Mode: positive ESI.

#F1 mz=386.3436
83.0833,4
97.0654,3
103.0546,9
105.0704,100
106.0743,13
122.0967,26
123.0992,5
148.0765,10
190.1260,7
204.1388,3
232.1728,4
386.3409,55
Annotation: Tentatively the lipid FA 18:1 amide of phenethylamine (C26H43NO, [M+H]+). Confidence 0.51. RT 527 s.
Peaks:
  103.0546 = C8H7+
  105.0704 = C8H9+
  122.0967 = C8H12N+
  148.0765 = C9H10NO+
  386.3409 = precursor

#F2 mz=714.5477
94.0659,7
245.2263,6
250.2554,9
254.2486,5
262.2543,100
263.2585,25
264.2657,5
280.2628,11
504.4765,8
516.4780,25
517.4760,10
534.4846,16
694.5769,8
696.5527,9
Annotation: Tentatively the lipid HexCer 34:2;O3 (C40H75NO9, [M+H]+). Confidence 0.52. RT 551 s.
Peaks:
  94.0659 = C6H8N+
  245.2263 = C18H29+
  250.2554 = C17H32N+
  254.2486 = C16H32NO+
  262.2543 = C18H32N+
  516.4780 = C34H62NO2+ (C6H14O7 lost)
  517.4760 = C38H61+ (C2H15NO9 lost)
  534.4846 = C38H62O+•

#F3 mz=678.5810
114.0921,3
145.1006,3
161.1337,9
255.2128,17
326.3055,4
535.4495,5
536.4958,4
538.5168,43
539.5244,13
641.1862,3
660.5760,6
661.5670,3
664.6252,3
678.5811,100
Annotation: Fragments with one fitting formula: 161.1337 C12H17+, 114.0921 C6H12NO+. RT 562 s.

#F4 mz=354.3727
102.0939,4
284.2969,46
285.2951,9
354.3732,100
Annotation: C23H48NO+; most likely C23H47NO as [M+H]+. No structure assigned. Confidence 1.00. RT 563 s.
Peaks:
  284.2969 = C18H38NO+ (C5H10 lost)
  354.3732 = precursor
Ranked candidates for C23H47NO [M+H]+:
  amylamine-C18:0, CCCCCCCCCCCCCCCCCC(=O)NCCCCC 30%
  N-(3-methylbutyl)octadecanamide, CCCCCCCCCCCCCCCCCC(=O)NCCC(C)C 14%
  CCCCCNC(=O)CCCCCCCCCCCCCCC(C)C (in silico) 5%
  CCCCCCCCCCCCCCCCCC(=O)NCC(C)CC (in silico) 4%
  other 47%

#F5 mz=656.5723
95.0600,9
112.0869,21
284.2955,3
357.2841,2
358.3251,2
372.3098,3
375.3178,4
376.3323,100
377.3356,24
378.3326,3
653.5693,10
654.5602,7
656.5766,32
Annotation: Fragments with one fitting formula: 112.0869 C5H10N3+, 95.0600 C5H7N2+. RT 563 s.

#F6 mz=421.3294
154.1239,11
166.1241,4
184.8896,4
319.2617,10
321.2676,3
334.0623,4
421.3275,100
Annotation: Fragments with one fitting formula: 166.1241 C10H16NO+, 154.1239 C9H16NO+. RT 566 s.

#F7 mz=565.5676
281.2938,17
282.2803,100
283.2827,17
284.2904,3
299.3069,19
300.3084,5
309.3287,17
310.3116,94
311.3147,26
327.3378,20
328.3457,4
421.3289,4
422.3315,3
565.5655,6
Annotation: [M+H]+ of C36H72N2O2; probably N-[2-(hexadecanoylamino)ethyl]octadecanamide, CCCCCCCCCCCCCCCCCC(=O)NCCNC(=O)CCCCCCCCCCCCCCC or a near isomer. Confidence 0.73. RT 567 s.
Peaks:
  282.2803 = C18H36NO+
  299.3069 = C18H39N2O+
  309.3287 = C20H41N2+
  310.3116 = C20H40NO+
  327.3378 = C20H43N2O+
  565.5655 = precursor
Ranked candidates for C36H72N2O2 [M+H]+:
  N-[2-(hexadecanoylamino)ethyl]octadecanamide, CCCCCCCCCCCCCCCCCC(=O)NCCNC(=O)CCCCCCCCCCCCCCC 73%
  other 27%

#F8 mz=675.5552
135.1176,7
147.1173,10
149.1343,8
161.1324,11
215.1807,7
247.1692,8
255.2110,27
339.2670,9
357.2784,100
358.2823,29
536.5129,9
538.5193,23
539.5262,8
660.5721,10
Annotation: C42H75O6+; most likely C42H74O6 as [M+H]+. No structure assigned. This scan alone may not settle the call. Confidence 0.83. RT 568 s.
Peaks:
  135.1176 = C10H15+
  147.1173 = C11H15+
  161.1324 = C12H17+
  215.1807 = C16H23+
  247.1692 = C16H23O2+
  255.2110 = C19H27+
  357.2784 = C24H37O2+
Ranked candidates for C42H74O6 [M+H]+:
  CCCCCCC(O)CCCCCCCCCCC(=O)OC1CCC2(C)C(CCC3C2CC(O)C2(C)C(C(C)CCC(=O)O)CCC32)C1 (in silico) 7%
  CCCCCCC(O)CCCCCCCCCCC(=O)OC1CCC2(C)C(C1)CC(O)C1C2CCC2(C)C(C(C)CCC(=O)O)CCC12 (in silico) 5%
  other 88%

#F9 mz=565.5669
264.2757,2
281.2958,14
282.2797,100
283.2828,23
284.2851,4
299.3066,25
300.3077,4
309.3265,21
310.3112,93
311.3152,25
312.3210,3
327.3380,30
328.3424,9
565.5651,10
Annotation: [M+H]+ of C36H72N2O2; probably N-[2-(hexadecanoylamino)ethyl]octadecanamide, CCCCCCCCCCCCCCCCCC(=O)NCCNC(=O)CCCCCCCCCCCCCCC or a near isomer. Class: Fatty Acyls. Confidence 0.73. RT 569 s.
Peaks:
  281.2958 = C18H37N2+
  282.2797 = C18H36NO+
  299.3066 = C18H39N2O+
  309.3265 = C20H41N2+
  310.3112 = C20H40NO+
  327.3380 = C20H43N2O+
  565.5651 = precursor
Ranked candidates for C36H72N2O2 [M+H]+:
  N-[2-(hexadecanoylamino)ethyl]octadecanamide, CCCCCCCCCCCCCCCCCC(=O)NCCNC(=O)CCCCCCCCCCCCCCC 73%
  other 27%

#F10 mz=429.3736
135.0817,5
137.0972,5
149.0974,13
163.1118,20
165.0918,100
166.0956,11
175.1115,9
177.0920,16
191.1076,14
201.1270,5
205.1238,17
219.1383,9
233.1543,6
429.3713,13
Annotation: C29H49O2+; most likely C29H48O2 as [M+H]+. No structure assigned. Confidence 0.72. RT 585 s.
Peaks:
  135.0817 = C9H11O+
  137.0972 = C9H13O+
  149.0974 = C10H13O+
  163.1118 = C11H15O+
  165.0918 = C10H13O2+
  175.1115 = C12H15O+
  177.0920 = C11H13O2+
  191.1076 = C12H15O2+
  205.1238 = C13H17O2+
  219.1383 = C14H19O2+
  233.1543 = C15H21O2+ (C14H28 lost)
  429.3713 = precursor
Ranked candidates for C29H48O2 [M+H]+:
  C=C(C)CCCC(C)CCCC(C)CCCC1(C)CCc2c(C)c(O)c(C)c(C)c2O1 30%
  C=C(C)C(CCC(C)CCCC(C)C)CCC1(C)CCc2c(C)c(O)c(C)c(C)c2O1 3%
  other 67%

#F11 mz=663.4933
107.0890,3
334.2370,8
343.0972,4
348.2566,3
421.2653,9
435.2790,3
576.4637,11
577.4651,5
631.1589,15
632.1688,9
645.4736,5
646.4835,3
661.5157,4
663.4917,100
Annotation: Ion formula C36H68N2NaO7+; adduct and structure open. This scan alone may not settle the call. RT 587 s.

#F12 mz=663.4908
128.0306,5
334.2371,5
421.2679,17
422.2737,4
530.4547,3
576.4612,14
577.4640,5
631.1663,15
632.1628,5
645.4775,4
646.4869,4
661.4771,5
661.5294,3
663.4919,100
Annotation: Ion formula C36H68N2NaO7+; adduct and structure open. This scan alone may not settle the call. RT 592 s.

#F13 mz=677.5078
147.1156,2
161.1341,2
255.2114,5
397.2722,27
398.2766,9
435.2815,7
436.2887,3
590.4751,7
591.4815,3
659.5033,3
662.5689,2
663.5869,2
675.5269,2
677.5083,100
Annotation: C37H70N2NaO7+; most likely C37H70N2O7 as [M+Na]+. No structure assigned. This scan alone may not settle the call. Confidence 0.93. RT 602 s.
Peaks:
  161.1341 = C12H17+
  255.2114 = C19H27+
  397.2722 = C21H37N2O5+
  590.4751 = C34H65NNaO5+ (C3H5NO2 lost)
  659.5033 = C37H68N2NaO6+ (H2O lost)
  677.5083 = precursor
Ranked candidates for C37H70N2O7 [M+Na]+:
  CC(C)CCCCCCCCCCCC(=O)OC(CCCCCCCCCCCC(C)C)CC(=O)NCC(=O)NC(CO)C(=O)O 43%
  NAGlySer 15:0/17:0, CCCCCCCCCCCCCCC(=O)OC(CCCCCCCC)CCCCCCCC(=O)NCC(=O)NC(CO)C(=O)O 6%
  CCCC(C)CCCCCCCCCC(CC(=O)NCC(=O)NC(CO)C(=O)O)OC(=O)CCCCCCCCCCCC(C)C 4%
  other 47%

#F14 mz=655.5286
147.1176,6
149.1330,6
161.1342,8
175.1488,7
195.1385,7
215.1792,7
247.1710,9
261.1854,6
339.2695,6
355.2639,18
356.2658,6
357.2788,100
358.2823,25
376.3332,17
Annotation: C37H71N2O7+; most likely C37H70N2O7 as [M+H]+. No structure assigned. This scan alone may not settle the call. Confidence 0.75. RT 603 s.
Peaks:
  147.1176 = C11H15+
  149.1330 = C11H17+
  175.1488 = C13H19+
  195.1385 = C12H19O2+
  215.1792 = C16H23+
  247.1710 = C16H23O2+
  261.1854 = C17H25O2+
  339.2695 = C24H35O+
  355.2639 = C24H35O2+
  357.2788 = C24H37O2+
Ranked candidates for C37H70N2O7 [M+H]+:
  NAGlySer 15:0/17:0, CCCCCCCCCCCCCCC(=O)OC(CCCCCCCC)CCCCCCCC(=O)NCC(=O)NC(CO)C(=O)O 25%
  CC(C)CCCCCCCCCCCC(=O)OC(CCCCCCCCCCCC(C)C)CC(=O)NCC(=O)NC(CO)C(=O)O 19%
  CCCCCCCCCCCCCCCC(=O)OC(CCCCCCCCCCCCCC)C(=O)NCC(=O)NC(CO)C(=O)O 4%
  CCCC(C)CCCCCCCCCC(CC(=O)NCC(=O)NC(CO)C(=O)O)OC(=O)CCCCCCCCCCCC(C)C 3%
  CCCCCCCCCCCCCCCCCCCCCC(=O)OC(CCC)CCCCCC(=O)NCC(=O)NC(CO)C(=O)O 3%
  other 46%

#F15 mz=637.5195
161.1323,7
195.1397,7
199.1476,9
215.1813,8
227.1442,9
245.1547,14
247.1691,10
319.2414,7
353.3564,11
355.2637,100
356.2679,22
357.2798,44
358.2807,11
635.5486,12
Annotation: [M+H-H2O]+ of C42H70O5; probably CCCCCC=CCC=CCCCCCCCC(=O)OC1CCC2(C)C(CCC3C2CC(O)C2(C)C(C(C)CCC(=O)O)CCC32)C1 or a near isomer. Confidence 0.89. RT 604 s.
Peaks:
  161.1323 = C12H17+
  195.1397 = C12H19O2+
  215.1813 = C16H23+
  227.1442 = C16H19O+
  245.1547 = C16H21O2+
  247.1691 = C16H23O2+
  355.2637 = C24H35O2+
  357.2798 = C24H37O2+
Ranked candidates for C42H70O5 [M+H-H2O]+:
  CCCCCC=CCC=CCCCCCCCC(=O)OC1CCC2(C)C(CCC3C2CC(O)C2(C)C(C(C)CCC(=O)O)CCC32)C1 35%
  CCCCCC=CCC=CCCCCCCCC(=O)OC1CCC2(C)C(C1)CC(O)C1C2CCC2(C)C(C(C)CCC(=O)O)CCC12 (in silico) 7%
  other 58%

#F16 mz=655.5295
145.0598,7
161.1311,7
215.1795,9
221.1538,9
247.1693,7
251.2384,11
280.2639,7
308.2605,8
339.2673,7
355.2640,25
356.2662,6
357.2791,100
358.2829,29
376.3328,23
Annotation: C37H71N2O7+; most likely C37H70N2O7 as [M+H]+. No structure assigned. This scan alone may not settle the call. Confidence 0.71. RT 604 s.
Peaks:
  215.1795 = C16H23+
  221.1538 = C14H21O2+
  247.1693 = C16H23O2+
  251.2384 = C17H31O+
  280.2639 = C18H34NO+
  308.2605 = C19H34NO2+
  339.2673 = C19H35N2O3+
  355.2640 = C24H35O2+
  357.2791 = C24H37O2+
Ranked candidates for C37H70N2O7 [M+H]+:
  NAGlySer 15:0/17:0, CCCCCCCCCCCCCCC(=O)OC(CCCCCCCC)CCCCCCCC(=O)NCC(=O)NC(CO)C(=O)O 25%
  CC(C)CCCCCCCCCCCC(=O)OC(CCCCCCCCCCCC(C)C)CC(=O)NCC(=O)NC(CO)C(=O)O 19%
  CCCCCCCCCCCCCCCC(=O)OC(CCCCCCCCCCCCCC)C(=O)NCC(=O)NC(CO)C(=O)O 4%
  CCCC(C)CCCCCCCCCC(CC(=O)NCC(=O)NC(CO)C(=O)O)OC(=O)CCCCCCCCCCCC(C)C 3%
  CCCCCCCCCCCCCCCCCCCCCC(=O)OC(CCC)CCCCCC(=O)NCC(=O)NC(CO)C(=O)O 3%
  other 46%

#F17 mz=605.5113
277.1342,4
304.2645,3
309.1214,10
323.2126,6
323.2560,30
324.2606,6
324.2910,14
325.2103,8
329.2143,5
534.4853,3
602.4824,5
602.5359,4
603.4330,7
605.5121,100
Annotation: Ion formula probably C36H70NaO5+. This ion alone may not settle the call. RT 614 s.

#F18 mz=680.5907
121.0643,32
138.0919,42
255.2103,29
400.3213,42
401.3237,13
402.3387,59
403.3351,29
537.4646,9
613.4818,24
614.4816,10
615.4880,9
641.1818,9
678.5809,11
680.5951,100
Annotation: No annotation. RT 616 s.

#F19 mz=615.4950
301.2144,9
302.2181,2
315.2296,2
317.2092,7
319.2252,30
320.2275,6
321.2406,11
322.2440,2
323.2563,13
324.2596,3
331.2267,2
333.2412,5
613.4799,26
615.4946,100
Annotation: Ion formula probably C37H68NaO5+. Confidence 0.54. RT 618 s.
Peaks:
  301.2144 = C18H30NaO2+
  315.2296 = C19H32NaO2+
  317.2092 = C18H30NaO3+
  319.2252 = C18H32NaO3+
  321.2406 = C18H34NaO3+
  323.2563 = C18H36NaO3+
  333.2412 = C19H34NaO3+
  615.4946 = precursor
Ranked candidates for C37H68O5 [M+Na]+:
  CCCCCCC(O)CC=CCCCCCCCC(=O)OC(CC=CCCCCCCCC(=O)OC)CCCCCC 7%
  12-[(Z)-12-methoxyoctadec-9-enoyl]oxyoctadec-9-enoic acid, CCCCCCC(CC=CCCCCCCCC(=O)OC(CC=CCCCCCCCC(=O)O)CCCCCC)OC 3%
  other 90%

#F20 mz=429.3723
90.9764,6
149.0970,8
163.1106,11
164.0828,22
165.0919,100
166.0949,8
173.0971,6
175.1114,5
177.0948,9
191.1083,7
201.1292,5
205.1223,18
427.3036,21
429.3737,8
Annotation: Ion formula C29H49O2+; adduct and structure open. This scan alone may not settle the call. Confidence 0.94. RT 620 s.
Peaks:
  149.0970 = C10H13O+
  165.0919 = C10H13O2+
  173.0971 = C12H13O+
  191.1083 = C12H15O2+
  201.1292 = C14H17O+
  205.1223 = C13H17O2+
  429.3737 = precursor

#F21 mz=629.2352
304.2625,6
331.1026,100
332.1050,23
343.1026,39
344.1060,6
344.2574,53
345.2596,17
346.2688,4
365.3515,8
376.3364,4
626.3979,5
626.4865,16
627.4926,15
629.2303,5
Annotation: Ranked ion formulas (unconfirmed): C31H37N2O12+ (score 0.10, explains 62%). RT 621 s.

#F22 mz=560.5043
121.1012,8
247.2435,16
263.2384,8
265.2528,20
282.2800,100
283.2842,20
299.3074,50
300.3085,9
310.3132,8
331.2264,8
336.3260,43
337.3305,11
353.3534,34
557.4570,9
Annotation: Ion formula probably C36H66NO3+. This scan alone may not settle the call. Confidence 0.75. RT 623 s.
Peaks:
  121.1012 = C9H13+
  247.2435 = C18H31+
  263.2384 = C18H31O+
  265.2528 = C18H33O+
  282.2800 = C18H36NO+
  310.3132 = C20H40NO+
  336.3260 = C22H42NO+

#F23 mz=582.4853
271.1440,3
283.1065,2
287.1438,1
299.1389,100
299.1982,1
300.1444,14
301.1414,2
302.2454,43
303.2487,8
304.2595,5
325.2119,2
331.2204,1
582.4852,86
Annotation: Ion formula probably C36H65NNaO3+. This ion alone may not settle the call. RT 627 s.

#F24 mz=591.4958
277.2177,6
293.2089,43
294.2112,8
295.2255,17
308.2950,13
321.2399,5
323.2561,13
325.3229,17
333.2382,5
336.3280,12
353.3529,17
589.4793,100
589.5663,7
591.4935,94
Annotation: Ranked ion formulas (unconfirmed): C32H67N2O7+ (score 0.27, explains 75%). RT 627 s.

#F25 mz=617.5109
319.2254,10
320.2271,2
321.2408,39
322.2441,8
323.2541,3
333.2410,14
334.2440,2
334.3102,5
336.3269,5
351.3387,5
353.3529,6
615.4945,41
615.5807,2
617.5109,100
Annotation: Ion formula C37H70NaO5+; adduct and structure open. This scan alone may not settle the call. RT 636 s.

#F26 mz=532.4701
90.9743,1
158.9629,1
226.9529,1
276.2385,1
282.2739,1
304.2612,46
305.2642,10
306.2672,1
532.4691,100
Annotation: C32H63NNaO3+; most likely C32H63NO3 as [M+Na]+. No structure assigned. This ion alone may not settle the call. Confidence 0.73. RT 643 s.
Peaks:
  304.2612 = C18H35NNaO+
  532.4691 = precursor

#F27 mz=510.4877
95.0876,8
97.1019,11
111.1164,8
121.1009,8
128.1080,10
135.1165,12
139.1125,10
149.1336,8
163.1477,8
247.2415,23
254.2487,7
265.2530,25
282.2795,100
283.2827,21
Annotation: Ion formula probably C32H64NO3+. Confidence 0.52. RT 643 s.
Peaks:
  97.1019 = C7H13+
  111.1164 = C8H15+
  121.1009 = C9H13+
  128.1080 = C7H14NO+
  135.1165 = C10H15+
  139.1125 = C9H15O+
  149.1336 = C11H17+
  254.2487 = C16H32NO+
  265.2530 = C18H33O+
  282.2795 = C18H36NO+

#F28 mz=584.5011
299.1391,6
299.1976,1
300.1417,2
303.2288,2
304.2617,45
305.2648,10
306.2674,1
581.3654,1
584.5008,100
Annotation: Ion formula probably C36H67NNaO3+. This ion alone may not settle the call. Confidence 0.73. RT 651 s.
Peaks:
  304.2617 = C18H35NNaO+
  584.5008 = precursor

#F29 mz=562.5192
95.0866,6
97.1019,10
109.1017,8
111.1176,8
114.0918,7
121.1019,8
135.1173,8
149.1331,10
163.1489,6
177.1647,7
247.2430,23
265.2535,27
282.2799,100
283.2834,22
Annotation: Ion formula probably C36H68NO3+. Confidence 0.74. RT 651 s.
Peaks:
  95.0866 = C7H11+
  97.1019 = C7H13+
  109.1017 = C8H13+
  111.1176 = C8H15+
  114.0918 = C6H12NO+
  121.1019 = C9H13+
  135.1173 = C10H15+
  149.1331 = C11H17+
  163.1489 = C12H19+
  177.1647 = C13H21+
  247.2430 = C18H31+
  265.2535 = C18H33O+
  282.2799 = C18H36NO+

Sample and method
Organism or sample type: Homo sapiens
Acquired on: maXis
Preparation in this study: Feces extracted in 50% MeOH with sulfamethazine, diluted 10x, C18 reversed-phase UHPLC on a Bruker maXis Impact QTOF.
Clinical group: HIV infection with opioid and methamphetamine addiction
Extract: 50% methanol
Method: C18 RP-UHPLC, Bruker maXis Impact
Treatment: no buffer
Material: feces
Study: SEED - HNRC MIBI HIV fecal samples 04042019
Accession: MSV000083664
